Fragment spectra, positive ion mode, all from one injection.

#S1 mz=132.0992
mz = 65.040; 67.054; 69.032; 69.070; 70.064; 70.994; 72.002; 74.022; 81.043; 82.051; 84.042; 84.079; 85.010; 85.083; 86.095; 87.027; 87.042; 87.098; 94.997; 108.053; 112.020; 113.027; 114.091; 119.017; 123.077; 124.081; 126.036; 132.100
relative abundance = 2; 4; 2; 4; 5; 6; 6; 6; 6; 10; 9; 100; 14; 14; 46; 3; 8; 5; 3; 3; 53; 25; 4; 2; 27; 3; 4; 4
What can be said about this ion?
Likely formula C6H13NO2 ([M+H]+, ion C6H14NO2+). Retention 0.3 min.

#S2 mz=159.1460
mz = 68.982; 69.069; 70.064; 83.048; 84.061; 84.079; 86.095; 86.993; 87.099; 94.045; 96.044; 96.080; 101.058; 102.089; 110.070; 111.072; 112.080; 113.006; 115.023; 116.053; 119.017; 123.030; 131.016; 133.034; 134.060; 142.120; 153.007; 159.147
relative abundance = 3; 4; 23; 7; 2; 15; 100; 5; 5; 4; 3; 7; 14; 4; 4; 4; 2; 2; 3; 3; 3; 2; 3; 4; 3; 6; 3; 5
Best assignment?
Small ions: 86.095 C5H12N+. Possible markers: 86.095 (leucine or isoleucine immonium). Retention 0.3 min.

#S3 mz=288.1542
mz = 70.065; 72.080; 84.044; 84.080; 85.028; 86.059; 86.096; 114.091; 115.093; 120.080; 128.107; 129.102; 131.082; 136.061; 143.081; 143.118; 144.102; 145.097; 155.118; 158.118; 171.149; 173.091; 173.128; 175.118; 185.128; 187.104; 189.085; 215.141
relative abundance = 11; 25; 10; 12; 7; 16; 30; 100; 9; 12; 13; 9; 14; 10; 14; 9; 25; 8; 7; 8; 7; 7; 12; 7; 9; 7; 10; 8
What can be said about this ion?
Best ion formula, uncertain: C12H22N3O5+. Estimated probability 0.54. Retention 0.5 min.

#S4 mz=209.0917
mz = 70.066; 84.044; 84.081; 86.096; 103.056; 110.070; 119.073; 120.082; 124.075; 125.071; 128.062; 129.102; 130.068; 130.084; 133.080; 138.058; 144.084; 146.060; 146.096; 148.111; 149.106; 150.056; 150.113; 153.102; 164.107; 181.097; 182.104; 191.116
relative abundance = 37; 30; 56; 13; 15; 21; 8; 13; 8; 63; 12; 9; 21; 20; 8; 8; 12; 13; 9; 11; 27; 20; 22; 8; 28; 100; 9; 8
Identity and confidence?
Mass differences fit CO to 181.097. Likely formula C10H12N2O3 ([M+H]+, ion C10H13N2O3+). Estimated probability 0.77. Retention 0.6 min.

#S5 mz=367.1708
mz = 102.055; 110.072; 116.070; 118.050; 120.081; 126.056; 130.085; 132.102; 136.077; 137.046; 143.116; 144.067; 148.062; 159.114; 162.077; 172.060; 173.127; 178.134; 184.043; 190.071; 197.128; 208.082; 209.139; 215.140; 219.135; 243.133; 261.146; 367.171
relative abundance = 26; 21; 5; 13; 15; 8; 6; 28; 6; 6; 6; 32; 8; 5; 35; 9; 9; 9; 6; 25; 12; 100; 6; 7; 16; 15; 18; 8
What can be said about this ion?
Assigned ions: 208.082 C7H14NO6+, 190.071 C7H12NO5+, 162.077 C6H12NO4+, 144.067 C6H10NO3+, 132.102 C6H14NO2+, 102.055 C4H8NO2+. Best ion formula, uncertain: C14H27N2O9+. Estimated probability 0.65. Retention 0.7 min.

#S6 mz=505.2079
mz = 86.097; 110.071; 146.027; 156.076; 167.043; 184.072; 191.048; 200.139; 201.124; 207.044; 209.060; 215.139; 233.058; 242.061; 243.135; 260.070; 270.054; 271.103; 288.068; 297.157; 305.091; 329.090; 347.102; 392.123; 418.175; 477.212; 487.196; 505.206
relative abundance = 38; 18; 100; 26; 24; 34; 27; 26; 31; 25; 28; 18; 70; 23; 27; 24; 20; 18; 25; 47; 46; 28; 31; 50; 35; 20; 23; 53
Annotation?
Mass differences fit H2O to 487.196, CO to 477.212. Small ions: 86.097 C5H12N+. Retention 0.7 min.

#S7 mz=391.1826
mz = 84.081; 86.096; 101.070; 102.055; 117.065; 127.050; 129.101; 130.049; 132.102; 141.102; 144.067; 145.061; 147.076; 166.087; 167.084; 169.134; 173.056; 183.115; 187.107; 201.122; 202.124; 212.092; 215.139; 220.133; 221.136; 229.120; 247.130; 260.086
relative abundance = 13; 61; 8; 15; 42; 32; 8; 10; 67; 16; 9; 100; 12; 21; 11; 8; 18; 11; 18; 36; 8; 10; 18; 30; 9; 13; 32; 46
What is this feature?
Small ions: 130.049 C5H8NO3+, 102.055 C4H8NO2+, 101.070 C4H9N2O+, 86.096 C5H12N+, 84.081 C5H10N+. Possible markers: 86.096 (leucine or isoleucine immonium). Formula candidates: C15H27N4O8+ 0.10. Retention 0.7 min.

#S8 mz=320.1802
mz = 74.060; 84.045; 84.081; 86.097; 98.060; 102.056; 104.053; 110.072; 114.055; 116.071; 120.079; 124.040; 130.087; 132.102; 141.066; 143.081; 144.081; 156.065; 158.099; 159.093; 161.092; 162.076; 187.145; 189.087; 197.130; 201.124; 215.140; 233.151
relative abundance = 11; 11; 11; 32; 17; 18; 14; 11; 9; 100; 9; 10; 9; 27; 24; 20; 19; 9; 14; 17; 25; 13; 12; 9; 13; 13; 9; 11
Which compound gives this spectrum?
Likely formula C13H25N3O6 ([M+H]+, ion C13H26N3O6+). Estimated probability 0.88. Retention 0.8 min.
Possible structures for C13H25N3O6 [M+H]+ (probability): 0.14 Ser-Thr-Ile, CCC(C)C(NC(=O)C(NC(=O)C(N)CO)C(C)O)C(=O)O | 0.10 Ser-Thr-Leu, CC(C)CC(NC(=O)C(NC(=O)C(N)CO)C(C)O)C(=O)O | 0.76 other

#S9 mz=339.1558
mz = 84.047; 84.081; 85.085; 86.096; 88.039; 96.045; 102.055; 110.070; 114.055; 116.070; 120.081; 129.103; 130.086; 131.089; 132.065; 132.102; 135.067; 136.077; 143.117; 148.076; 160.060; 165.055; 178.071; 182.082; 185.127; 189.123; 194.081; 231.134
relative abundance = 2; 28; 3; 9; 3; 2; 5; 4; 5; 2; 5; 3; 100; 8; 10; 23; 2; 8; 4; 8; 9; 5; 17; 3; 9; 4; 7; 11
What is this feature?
Fragments: 231.134 C10H19N2O4+, 178.071 C6H12NO5+, 132.102 C6H14NO2+, 132.065 C5H10NO3+, 130.086 C6H12NO2+, 84.081 C5H10N+. Likely formula C16H22N2O6 ([M+H]+, ion C16H23N2O6+). Estimated probability 0.87. Retention 0.8 min.
Possible structures for C16H22N2O6 [M+H]+ (probability): 0.10 CC(C)C(NC(=O)CNC(Cc1ccc(O)cc1)C(=O)O)C(=O)O | 0.90 other

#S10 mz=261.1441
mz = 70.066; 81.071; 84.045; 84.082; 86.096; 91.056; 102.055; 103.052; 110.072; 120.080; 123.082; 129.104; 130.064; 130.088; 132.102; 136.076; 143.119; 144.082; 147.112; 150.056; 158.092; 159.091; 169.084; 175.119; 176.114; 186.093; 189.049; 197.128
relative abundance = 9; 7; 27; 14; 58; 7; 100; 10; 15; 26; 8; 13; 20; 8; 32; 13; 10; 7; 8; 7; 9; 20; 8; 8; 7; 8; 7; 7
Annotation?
Mass differences fit C5H7NO3 to 132.102. Best ion formula, uncertain: C11H21N2O5+. Class: Carboxylic acids and derivatives. Estimated probability 0.52. Retention 0.8 min.
Possible structures for C11H20N2O5 [M+H]+ (probability): 0.16 Glu-Leu, CC(C)CC(NC(=O)C(N)CCC(=O)O)C(=O)O | 0.84 other

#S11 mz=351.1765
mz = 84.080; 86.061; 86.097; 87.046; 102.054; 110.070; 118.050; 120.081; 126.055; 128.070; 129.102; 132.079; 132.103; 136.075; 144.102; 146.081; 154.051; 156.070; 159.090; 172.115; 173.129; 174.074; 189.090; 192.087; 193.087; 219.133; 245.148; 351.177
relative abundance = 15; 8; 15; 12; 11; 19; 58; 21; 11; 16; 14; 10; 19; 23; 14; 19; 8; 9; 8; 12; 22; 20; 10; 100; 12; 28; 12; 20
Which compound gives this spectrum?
Mass differences fit C5H8O4 to 219.133. Best ion formula, uncertain: C14H27N2O8+. This scan alone may not settle the call. Estimated probability 0.72. Retention 0.8 min.

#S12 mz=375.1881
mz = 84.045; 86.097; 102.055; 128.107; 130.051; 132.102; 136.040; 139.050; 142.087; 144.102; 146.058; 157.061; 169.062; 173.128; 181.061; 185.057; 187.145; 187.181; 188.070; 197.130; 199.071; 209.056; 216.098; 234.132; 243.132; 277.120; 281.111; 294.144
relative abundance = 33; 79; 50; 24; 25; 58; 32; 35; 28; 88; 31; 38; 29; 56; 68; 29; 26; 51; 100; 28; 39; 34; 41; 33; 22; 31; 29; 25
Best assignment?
Likely formula C15H26N4O7 ([M+H]+, ion C15H27N4O7+). This scan alone may not settle the call. Estimated probability 0.86. Retention 0.8 min.
Possible structures for C15H26N4O7 [M+H]+ (probability): 0.06 Glu-Asn-Leu, CC(C)CC(NC(=O)C(CC(N)=O)NC(=O)C(N)CCC(=O)O)C(=O)O | 0.06 Asn-Glu-Ile, CCC(C)C(NC(=O)C(CCC(=O)O)NC(=O)C(N)CC(N)=O)C(=O)O | 0.88 other

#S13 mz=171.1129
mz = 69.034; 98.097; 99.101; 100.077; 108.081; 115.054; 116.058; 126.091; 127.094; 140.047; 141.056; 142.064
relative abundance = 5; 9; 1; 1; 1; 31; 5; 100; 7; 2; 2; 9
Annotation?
Mass differences fit CH3NO to 126.091. Likely formula C8H14N2O2 ([M+H]+, ion C8H15N2O2+). Estimated probability 0.72. Retention 0.9 min.
Possible structures for C8H14N2O2 [M+H]+ (probability): 0.26 2-methyl-5-propan-2-yl-2,5-dihydropyrazine-3,6-diol, CC1N=C(O)C(C(C)C)N=C1O | 0.04 3-ethyl-3,6-dimethylpiperazine-2,5-dione, CCC1(C)NC(=O)C(C)NC1=O | 0.03 6-ethyl-3,3-dimethylpiperazine-2,5-dione, CCC1NC(=O)C(C)(C)NC1=O | 0.67 other

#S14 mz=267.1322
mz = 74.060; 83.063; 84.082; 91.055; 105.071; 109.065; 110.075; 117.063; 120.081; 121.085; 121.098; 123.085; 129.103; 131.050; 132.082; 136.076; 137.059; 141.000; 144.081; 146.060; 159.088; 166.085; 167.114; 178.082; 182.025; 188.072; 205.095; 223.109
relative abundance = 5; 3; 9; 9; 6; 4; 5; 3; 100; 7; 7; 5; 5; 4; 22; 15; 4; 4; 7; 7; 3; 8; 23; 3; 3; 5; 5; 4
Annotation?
Likely formula C11H20N2O4 ([M+Na]+, ion C11H20N2NaO4+). Another ion of the same compound would help confirm this. Estimated probability 0.74. Retention 1.0 min.

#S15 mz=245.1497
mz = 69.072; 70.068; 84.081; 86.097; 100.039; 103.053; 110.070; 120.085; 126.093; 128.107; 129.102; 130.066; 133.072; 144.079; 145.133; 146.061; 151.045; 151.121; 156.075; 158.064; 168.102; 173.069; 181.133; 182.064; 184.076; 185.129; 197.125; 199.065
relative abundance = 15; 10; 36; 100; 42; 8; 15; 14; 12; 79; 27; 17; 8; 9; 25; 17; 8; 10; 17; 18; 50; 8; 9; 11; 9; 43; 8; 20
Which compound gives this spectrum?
Mass differences fit C2H4O2 to 185.129. Likely formula C11H20N2O4 ([M+H]+, ion C11H21N2O4+). Estimated probability 0.82. Retention 1.0 min.
Possible structures for C11H20N2O4 [M+H]+ (probability): 0.20 CC(=O)NCCCCCNC(=O)CCC(=O)O (in silico) | 0.80 other

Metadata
Sample origin: Homo sapiens
Instrument: maXis
Extract: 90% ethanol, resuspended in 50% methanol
Material: feces (swab extract)
Method: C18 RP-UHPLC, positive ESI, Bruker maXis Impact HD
Dataset: feeding study
